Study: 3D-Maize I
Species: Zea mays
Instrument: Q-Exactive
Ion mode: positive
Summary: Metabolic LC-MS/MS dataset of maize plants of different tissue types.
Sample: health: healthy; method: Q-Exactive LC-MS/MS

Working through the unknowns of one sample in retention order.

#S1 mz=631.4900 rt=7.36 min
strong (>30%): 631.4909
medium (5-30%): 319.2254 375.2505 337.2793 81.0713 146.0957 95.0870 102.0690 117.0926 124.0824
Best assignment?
Best ion formula, uncertain: C37H68NaO6+.

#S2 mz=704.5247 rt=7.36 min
strong (>30%): 575.5031 [C37H67O4+] 576.5065 95.0860 [C7H11+]
medium (5-30%): 81.0705 [C6H9+] 109.1015 [C8H13+] 169.0260 [C4H10O5P+] 83.0861 [C6H11+] 577.5115 123.1170 [C9H15+] 85.1017 [C6H13+]
What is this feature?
C38H75NO8P+; most likely C38H71O8P as [M+NH4]+. No structure assigned. Likely class: Glycerophospholipids.
Ranked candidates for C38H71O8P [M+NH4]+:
  CCCCCC=CCC=CCCCCCCCC(=O)OC(COC(=O)CCCCCCCCCCCCCCC)COP(=O)(O)OC (0.30)
  CCCCCC=CCC=CCCCCCCCC(=O)OCC(COP(=O)(O)OC)OC(=O)CCCCCCCCCCCCCCC (in silico) (0.04)
  something else (0.66)

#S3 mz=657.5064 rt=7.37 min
strong (>30%): 657.5062 [C39H70NaO6+ (precursor)]
medium (5-30%): 319.2243 [C18H32NaO3+] 375.2507 [C21H36NaO4+] 317.2086 [C18H30NaO3+]
weak (<5%): 373.2359 [C21H34NaO4+] 320.2285 318.2169 341.3105 321.2449 102.0690
What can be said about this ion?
Best ion formula, uncertain: C39H70NaO6+.

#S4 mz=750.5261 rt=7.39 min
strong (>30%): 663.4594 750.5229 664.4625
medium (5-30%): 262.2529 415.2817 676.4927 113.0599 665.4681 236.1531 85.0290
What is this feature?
By mass alone: 113.0599 C6H9O2+, 85.0290 C4H5O2+.

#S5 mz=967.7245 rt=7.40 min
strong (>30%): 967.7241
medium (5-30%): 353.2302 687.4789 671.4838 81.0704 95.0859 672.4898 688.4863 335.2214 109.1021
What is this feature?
By mass alone: 109.1021 C8H13+, 95.0859 C7H11+, 81.0704 C6H9+.

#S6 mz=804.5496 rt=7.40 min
strong (>30%): 146.9818 [C2H5NaO4P+] 621.4853 86.0970 [C5H12N+]
medium (5-30%): 745.4772 [C41H71NaO8P+ (loss of C3H9N)] 804.5505 [C44H80NNaO8P+ (precursor)] 622.4888 746.4805 81.0713 95.0860 [C7H11+] 599.5024
What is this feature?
A weak lead: PC 36:4, C44H80NO8P, [M+Na]+.

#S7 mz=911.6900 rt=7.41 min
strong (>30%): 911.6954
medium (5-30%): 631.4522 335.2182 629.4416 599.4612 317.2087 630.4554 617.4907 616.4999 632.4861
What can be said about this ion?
Unknown.

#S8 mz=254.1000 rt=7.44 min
strong (>30%): 172.0968 [C8H14NO3+ (loss of C2H3NaO2)] 87.0446 [C4H7O2+]
medium (5-30%): 254.0996 [C10H17NNaO5+ (precursor)] 173.1002 186.1124 [C9H16NO3+ (loss of CHNaO2)] 194.0789 [C8H13NNaO3+ (loss of C2H4O2)]
weak (<5%): 101.0601 86.0605 88.0479
Annotation?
[M+Na]+ of C10H17NO5; best candidate, uncertain: 2-[acetyl(2-acetyloxyethyl)amino]ethyl acetate, CC(=O)OCCN(CCOC(C)=O)C(C)=O.
Ranked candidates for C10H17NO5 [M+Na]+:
  2-[acetyl(2-acetyloxyethyl)amino]ethyl acetate, CC(=O)OCCN(CCOC(C)=O)C(C)=O (0.65)
  something else (0.35)

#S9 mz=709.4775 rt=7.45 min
strong (>30%): 134.9818 [CH5NaO4P+] 597.4849 598.4884 709.4761 [C38H71NaO8P+ (precursor)]
medium (5-30%): 575.5029 81.0704 [C6H9+] 95.0860 [C7H11+] 576.5063 599.4973 109.1015 [C8H13+]
Annotation?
Tentatively CCCCCC=CCC=CCCCCCCCCCC(=O)OC(COC(=O)CCCCCCCCCCCCC)COP(=O)(O)OC or a related isomer (C38H71O8P, [M+Na]+).
Ranked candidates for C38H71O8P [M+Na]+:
  CCCCCC=CCC=CCCCCCCCC(=O)OC(COC(=O)CCCCCCCCCCCCCCC)COP(=O)(O)OC (0.21)
  CCCC=CCC=CCCCCCCCC(=O)OC(COC(=O)CCCCCCCCCCCCCCCCC)COP(=O)(O)OC (0.04)
  CCCCCC=CCC=CCCCCCCCCCC(=O)OC(COC(=O)CCCCCCCCCCCCC)COP(=O)(O)OC (0.03)
  CCCCCCC=CCC=CCCCCCCCC(=O)OC(COC(=O)CCCCCCCCCCCCCC)COP(=O)(O)OC (0.03)
  something else (0.69)

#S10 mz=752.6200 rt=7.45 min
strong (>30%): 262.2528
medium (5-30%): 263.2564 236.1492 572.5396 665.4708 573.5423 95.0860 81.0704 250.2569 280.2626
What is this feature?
By mass alone: 95.0860 C7H11+, 81.0704 C6H9+.

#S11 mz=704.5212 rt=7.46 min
strong (>30%): 575.5029 [C37H67O4+] 576.5067 95.0860 [C7H11+]
medium (5-30%): 81.0705 [C6H9+] 109.1015 [C8H13+] 169.0261 [C4H10O5P+] 123.1169 [C9H15+] 83.0861 [C6H11+] 577.5104 85.1017 [C6H13+]
Annotation?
C38H75NO8P+; most likely C38H71O8P as [M+NH4]+. No structure assigned.
Ranked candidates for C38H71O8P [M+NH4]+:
  CCCCCC=CCC=CCCCCCCCC(=O)OC(COC(=O)CCCCCCCCCCCCCCC)COP(=O)(O)OC (0.30)
  CCCCCC=CCC=CCCCCCCCC(=O)OCC(COP(=O)(O)OC)OC(=O)CCCCCCCCCCCCCCC (in silico) (0.04)
  something else (0.66)

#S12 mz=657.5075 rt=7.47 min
strong (>30%): 657.5067 [C39H70NaO6+ (precursor)]
medium (5-30%): 317.2092 [C18H30NaO3+] 373.2354 [C21H34NaO4+] 319.2307
weak (<5%): 375.2555 [C23H35O4+] 81.0709 [C6H9+] 339.2948 121.1027 95.0868 87.0451 [C4H7O2+]
Identity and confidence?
Best ion formula, uncertain: C39H70NaO6+.

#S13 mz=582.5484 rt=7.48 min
strong (>30%): 564.5348 [C36H70NO3+ (loss of H2O)] 282.2787 [C18H36NO+] 565.5378 264.2683 [C18H34N+] 300.2898 [C18H38NO2+]
medium (5-30%): 95.0861 [C7H11+] 81.0705 [C6H9+] 318.3003 [C18H40NO3+] 83.0861 [C6H11+] 109.1016 [C8H13+]
Identity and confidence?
A weak lead: Cer 36:1;O3, C36H71NO4, [M+H]+.

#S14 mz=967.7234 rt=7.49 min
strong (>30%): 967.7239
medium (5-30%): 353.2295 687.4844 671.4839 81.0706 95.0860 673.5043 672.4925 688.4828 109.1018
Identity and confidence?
By mass alone: 109.1018 C8H13+, 95.0860 C7H11+, 81.0706 C6H9+.

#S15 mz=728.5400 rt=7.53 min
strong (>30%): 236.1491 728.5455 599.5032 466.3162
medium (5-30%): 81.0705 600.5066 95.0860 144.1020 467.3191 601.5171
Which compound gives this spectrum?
By mass alone: 95.0860 C7H11+, 81.0705 C6H9+.

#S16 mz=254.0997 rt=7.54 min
strong (>30%): 172.0968 [C8H14NO3+ (loss of C2H3NaO2)] 87.0446 [C4H7O2+]
medium (5-30%): 254.0995 [C10H17NNaO5+ (precursor)] 173.1004 186.1125 [C9H16NO3+ (loss of CHNaO2)] 194.0788 [C8H13NNaO3+ (loss of C2H4O2)]
weak (<5%): 101.0601 [C5H9O2+] 88.0479 86.0607
Best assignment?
[M+Na]+ of C10H17NO5; best candidate, uncertain: 2-[acetyl(2-acetyloxyethyl)amino]ethyl acetate, CC(=O)OCCN(CCOC(C)=O)C(C)=O.
Ranked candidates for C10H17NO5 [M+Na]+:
  2-[acetyl(2-acetyloxyethyl)amino]ethyl acetate, CC(=O)OCCN(CCOC(C)=O)C(C)=O (0.65)
  something else (0.35)

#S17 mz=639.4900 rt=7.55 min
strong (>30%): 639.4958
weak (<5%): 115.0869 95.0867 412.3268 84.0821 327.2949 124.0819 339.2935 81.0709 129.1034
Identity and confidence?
By mass alone: 115.0869 C5H11N2O+, 81.0709 C6H9+.

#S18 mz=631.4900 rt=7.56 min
strong (>30%): 315.1929 [C18H28NaO3+]
medium (5-30%): 599.4658 [C36H64NaO5+ (loss of CH4O)] 316.1971 151.1119 [C10H15O+] 293.2112 [C18H29O3+] 600.4667 315.1587
weak (<5%): 95.0867 124.0820
Annotation?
Best ion formula, uncertain: C37H68NaO6+.

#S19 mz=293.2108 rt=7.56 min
strong (>30%): 151.1118 [C10H15O+] 293.2101 [C18H29O3+ (precursor)]
medium (5-30%): 172.0972 152.1173 277.2161 87.0448 [C4H7O2+] 99.0810 [C6H11O+] 95.0870 95.0498 [C6H7O+] 90.9780
Best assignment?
Best ion formula, uncertain: C18H29O3+. This ion alone may not settle the call.

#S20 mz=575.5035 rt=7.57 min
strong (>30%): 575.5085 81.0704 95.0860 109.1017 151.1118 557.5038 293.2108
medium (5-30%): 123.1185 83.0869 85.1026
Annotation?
Tentative formulas, best first: C37H67O4+ (score 0.64, explains 46%). The first would be C37H66O4 as [M+H]+. Under C37H67O4+: fragment formulas: 293.2108 C18H29O3+, 151.1118 C10H15O+, 109.1017 C8H13+, 95.0860 C7H11+, 81.0704 C6H9+.

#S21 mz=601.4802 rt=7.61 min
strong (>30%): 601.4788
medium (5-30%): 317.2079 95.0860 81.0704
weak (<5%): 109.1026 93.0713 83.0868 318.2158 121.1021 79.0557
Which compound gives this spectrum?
By mass alone: 121.1021 C9H13+, 95.0860 C7H11+, 81.0704 C6H9+.

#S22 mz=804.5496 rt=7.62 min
strong (>30%): 146.9818 [C2H5NaO4P+] 621.4848 86.0970 [C5H12N+]
medium (5-30%): 745.4764 [C41H71NaO8P+ (loss of C3H9N)] 622.4897 804.5468 [C44H80NNaO8P+ (precursor)] 746.4792 81.0705 [C6H9+] 95.0861 [C7H11+] 236.1494 [C10H22NO5+]
Best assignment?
A weak lead: PC 36:4, C44H80NO8P, [M+Na]+.

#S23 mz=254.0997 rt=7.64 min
strong (>30%): 172.0968 [C8H14NO3+ (loss of C2H3NaO2)] 87.0446 [C4H7O2+]
medium (5-30%): 254.0998 [C10H17NNaO5+ (precursor)] 173.1003 186.1126 [C9H16NO3+ (loss of CHNaO2)] 194.0790 [C8H13NNaO3+ (loss of C2H4O2)]
weak (<5%): 101.0602 [C5H9O2+] 88.0478 86.0604
Annotation?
[M+Na]+ of C10H17NO5; best candidate, uncertain: 2-[acetyl(2-acetyloxyethyl)amino]ethyl acetate, CC(=O)OCCN(CCOC(C)=O)C(C)=O.
Ranked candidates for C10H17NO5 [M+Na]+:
  2-[acetyl(2-acetyloxyethyl)amino]ethyl acetate, CC(=O)OCCN(CCOC(C)=O)C(C)=O (0.65)
  something else (0.35)

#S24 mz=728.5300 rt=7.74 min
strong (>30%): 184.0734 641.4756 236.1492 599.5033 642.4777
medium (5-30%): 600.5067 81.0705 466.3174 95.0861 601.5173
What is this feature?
By mass alone: 95.0861 C7H11+, 81.0705 C6H9+.

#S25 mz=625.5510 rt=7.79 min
strong (>30%): 115.0869 [C5H11N2O+]
medium (5-30%): 365.3158 [C22H41N2O2+] 625.5511 [C37H73N2O5+ (precursor)] 383.3271 [C22H43N2O3+] 116.0708 [C5H10NO2+] 116.0916 347.3051 366.3157 81.0713
weak (<5%): 95.0871
What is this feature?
C37H73N2O5+; most likely C37H72N2O5 as [M+H]+. No structure assigned. Likely class: Carboxylic acids and derivatives.
Ranked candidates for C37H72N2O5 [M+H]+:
  Ornithine-containing lipid, CC(C)CCCCCCCCCCCC(=O)OC(CCCCCCCCCCCC(C)C)CC(=O)NC(CCCN)C(=O)O (0.19)
  CCCCCCCCCCCCCCC(CC(=O)NC(CCCN)C(=O)O)OC(=O)CCCCCCCCCCCC(C)C (in silico) (0.05)
  something else (0.76)

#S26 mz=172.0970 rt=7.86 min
strong (>30%): 87.0446 [C4H7O2+ (loss of C4H7NO)] 149.9404
medium (5-30%): 172.0967 [C8H14NO3+ (precursor)] 90.9037 131.9298 148.9773 100.1125 [C6H14N+ (loss of C2O3)] 128.1435
weak (<5%): 88.0479 130.9666
Best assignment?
Best ion formula, uncertain: C8H14NO3+.

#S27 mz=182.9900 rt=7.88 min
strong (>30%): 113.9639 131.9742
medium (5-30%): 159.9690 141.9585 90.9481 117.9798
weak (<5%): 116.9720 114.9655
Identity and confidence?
Reads as inorganic or metal-containing ion.

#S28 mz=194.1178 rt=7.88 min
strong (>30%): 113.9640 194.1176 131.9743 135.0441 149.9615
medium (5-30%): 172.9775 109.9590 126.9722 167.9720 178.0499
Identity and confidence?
Best ion formula, uncertain: C11H16NO2+. Some main peaks are unassigned, so the spectrum may be mixed.

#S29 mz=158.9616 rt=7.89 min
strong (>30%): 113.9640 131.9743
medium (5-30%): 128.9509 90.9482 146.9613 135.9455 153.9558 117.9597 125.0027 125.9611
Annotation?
Reads as inorganic or metal-containing ion.

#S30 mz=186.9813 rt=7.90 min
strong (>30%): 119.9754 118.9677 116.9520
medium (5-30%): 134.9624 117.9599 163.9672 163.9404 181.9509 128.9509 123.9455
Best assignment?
Reads as inorganic or metal-containing ion.

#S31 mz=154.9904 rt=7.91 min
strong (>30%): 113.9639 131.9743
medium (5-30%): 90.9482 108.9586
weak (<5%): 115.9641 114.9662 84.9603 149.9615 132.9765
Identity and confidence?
Reads as inorganic or metal-containing ion.

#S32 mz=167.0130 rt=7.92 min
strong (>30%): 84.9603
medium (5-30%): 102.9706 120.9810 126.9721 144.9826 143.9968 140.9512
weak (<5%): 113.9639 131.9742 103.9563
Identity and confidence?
Reads as inorganic or metal-containing ion.

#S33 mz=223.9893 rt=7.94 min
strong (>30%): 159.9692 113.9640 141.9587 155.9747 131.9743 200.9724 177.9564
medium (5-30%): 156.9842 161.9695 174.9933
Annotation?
Reads as inorganic or metal-containing ion.

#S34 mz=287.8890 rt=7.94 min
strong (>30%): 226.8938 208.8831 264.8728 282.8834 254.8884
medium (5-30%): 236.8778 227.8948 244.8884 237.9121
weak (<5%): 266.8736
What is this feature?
Reads as inorganic or metal-containing ion.
